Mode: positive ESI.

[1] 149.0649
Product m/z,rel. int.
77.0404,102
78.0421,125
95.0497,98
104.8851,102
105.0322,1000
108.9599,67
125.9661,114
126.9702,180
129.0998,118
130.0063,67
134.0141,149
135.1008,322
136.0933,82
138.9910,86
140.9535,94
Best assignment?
Formula: undetermined. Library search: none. tR 11.8 min.

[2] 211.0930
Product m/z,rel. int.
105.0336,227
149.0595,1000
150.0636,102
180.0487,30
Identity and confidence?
Tentative composition C9H16NaO4+. This scan alone may not settle the call. tR 12.1 min.

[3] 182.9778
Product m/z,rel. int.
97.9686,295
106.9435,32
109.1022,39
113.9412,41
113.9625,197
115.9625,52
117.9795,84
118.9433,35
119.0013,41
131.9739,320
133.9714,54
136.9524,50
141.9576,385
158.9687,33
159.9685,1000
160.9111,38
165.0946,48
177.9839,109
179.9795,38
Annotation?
Likely inorganic or metal-containing ion. Estimated probability 0.80. tR 12.0 min.

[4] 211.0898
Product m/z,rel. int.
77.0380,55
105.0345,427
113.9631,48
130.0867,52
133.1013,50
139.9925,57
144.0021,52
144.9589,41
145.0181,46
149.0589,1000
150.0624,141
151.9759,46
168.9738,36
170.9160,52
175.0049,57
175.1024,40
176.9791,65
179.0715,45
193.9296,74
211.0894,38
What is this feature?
Low-mass fragments fit 77.0380 C6H5+. Formula: undetermined. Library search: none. tR 11.9 min.

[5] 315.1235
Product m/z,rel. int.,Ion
105.0337,107,C7H5O+
149.0590,1000,C9H9O2+
150.0623,109,
Annotation?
Likely Diethylene glycol dibenzoate, O=C(OCCOCCOC(=O)c1ccccc1)c1ccccc1 or a close isomer (C18H18O5, [M+H]+). Estimated probability 0.89. tR 11.9 min.
Chance of each structure for C18H18O5 [M+H]+: Diethylene glycol dibenzoate, O=C(OCCOCCOC(=O)c1ccccc1)c1ccccc1, p=0.42; not listed, p=0.58

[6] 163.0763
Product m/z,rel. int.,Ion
91.0546,143,C7H7+ (loss of C3H4O2)
105.0339,399,C7H5O+ (loss of C3H6O)
111.0408,67,
117.9808,122,
118.9840,42,
120.9535,53,
134.9634,49,
139.9841,189,
163.0745,1000,C10H11O2+ (precursor)
Identity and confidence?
Tentative composition C10H11O2+. This scan alone may not settle the call. Estimated probability 0.88. tR 12.0 min.
Chance of each structure for C10H10O2 [M+H]+: Benzoylacetone, CC(=O)CC(=O)c1ccccc1, p=0.11; Allyl benzoate, C=CCOC(=O)c1ccccc1, p=0.10; 1-(7-methoxycyclohepta-1,3,4,6-tetraen-1-yl)ethanone, COC1=CC=C=CC=C1C(C)=O, p=0.05; [6-(2-methoxyethenyl)cyclohexa-2,4-dien-1-ylidene]methanone, COC=CC1C=CC=CC1=C=O, p=0.04; 1-hexa-1,3,5-triynoxybutan-2-ol, C#CC#CC#COCC(O)CC, p=0.03; not listed, p=0.67

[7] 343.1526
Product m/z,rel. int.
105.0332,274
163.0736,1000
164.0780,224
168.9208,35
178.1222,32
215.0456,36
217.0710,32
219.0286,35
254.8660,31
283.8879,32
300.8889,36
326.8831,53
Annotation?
Composition C20H23O5+; not identified further. This scan alone may not settle the call. Much of the strong signal is not assigned to this ion. tR 11.9 min.

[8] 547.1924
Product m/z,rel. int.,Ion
105.0247,55,
106.0365,100,
116.9586,58,
149.0553,79,C4H9N2O4+
153.0506,63,C3H9N2O5+
179.0050,50,
224.8754,55,
233.0760,160,C8H13N2O6+
268.2390,63,
337.0433,87,C17H9N2O6+
337.1015,1000,
338.1056,496,
339.1154,97,
348.8505,55,
365.9327,50,
397.7886,60,
418.0842,50,
422.7061,58,
426.8345,63,
433.7856,84,
438.3493,79,
443.0173,84,
446.7564,58,
451.9310,66,
456.6801,73,
458.8588,58,
471.7589,63,
472.8945,58,
474.9160,89,
475.7238,58,
491.3348,73,
505.7624,66,
517.9824,52,
526.9890,207,
527.9918,71,
536.9804,68,
Best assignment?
Tentative composition C30H31N2O6S+. This scan alone may not settle the call. Estimated probability 0.71. tR 11.8 min.
Chance of each structure for C30H30N2O6S [M+H]+: CCOC(Cc1ccc(OCc2ccc(Sc3ccc(-c4cc(C(=O)NC)no4)cc3)cc2C)cc1)C(=O)O, p=0.14; not listed, p=0.86

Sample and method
Sample origin: Homo sapiens
Instrument: maXis
Preparation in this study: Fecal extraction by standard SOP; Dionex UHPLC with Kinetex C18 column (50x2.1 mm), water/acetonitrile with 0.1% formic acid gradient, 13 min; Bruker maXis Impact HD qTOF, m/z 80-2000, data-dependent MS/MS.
This injection: material: feces
Project: Danone fermentation study
Repository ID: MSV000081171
